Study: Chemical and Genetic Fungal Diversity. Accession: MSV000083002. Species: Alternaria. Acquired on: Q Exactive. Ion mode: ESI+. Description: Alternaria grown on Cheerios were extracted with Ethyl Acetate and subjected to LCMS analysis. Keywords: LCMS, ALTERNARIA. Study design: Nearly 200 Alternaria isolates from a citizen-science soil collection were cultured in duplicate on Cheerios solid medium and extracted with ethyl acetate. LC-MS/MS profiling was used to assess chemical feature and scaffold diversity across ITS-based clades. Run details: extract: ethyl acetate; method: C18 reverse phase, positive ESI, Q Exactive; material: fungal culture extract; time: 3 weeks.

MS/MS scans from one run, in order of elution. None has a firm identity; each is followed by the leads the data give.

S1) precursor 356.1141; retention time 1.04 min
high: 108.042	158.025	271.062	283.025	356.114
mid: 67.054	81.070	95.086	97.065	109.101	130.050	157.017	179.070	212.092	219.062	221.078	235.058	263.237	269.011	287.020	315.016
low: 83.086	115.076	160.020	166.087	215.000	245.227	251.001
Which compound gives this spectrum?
Small ions: 130.050 C5H8NO3+, 95.086 C7H11+, 81.070 C6H9+. Ranked ion formulas (unconfirmed): C14H23NNaO6S+ 0.13. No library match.

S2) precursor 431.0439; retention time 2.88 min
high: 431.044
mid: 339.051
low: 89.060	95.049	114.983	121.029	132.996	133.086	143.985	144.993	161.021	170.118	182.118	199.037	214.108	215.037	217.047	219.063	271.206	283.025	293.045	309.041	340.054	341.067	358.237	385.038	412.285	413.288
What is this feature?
Mass differences fit CH2O2 to 385.038. Peaks explained: 339.051 C13H16NaO7S+, 283.025 C10H12NaO6S+, 217.047 C10H10NaO4+. Likely formula C15H20O9S2 ([M+Na]+, ion C15H20NaO9S2+). Estimated probability 0.76.

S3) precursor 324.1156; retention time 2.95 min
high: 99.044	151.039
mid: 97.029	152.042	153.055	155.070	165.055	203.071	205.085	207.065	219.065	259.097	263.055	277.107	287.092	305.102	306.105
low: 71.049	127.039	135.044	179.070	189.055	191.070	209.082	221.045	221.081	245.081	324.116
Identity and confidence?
Ion formula probably C16H19O7+. The selected precursor is its M+1 isotope peak. Estimated probability 0.69.
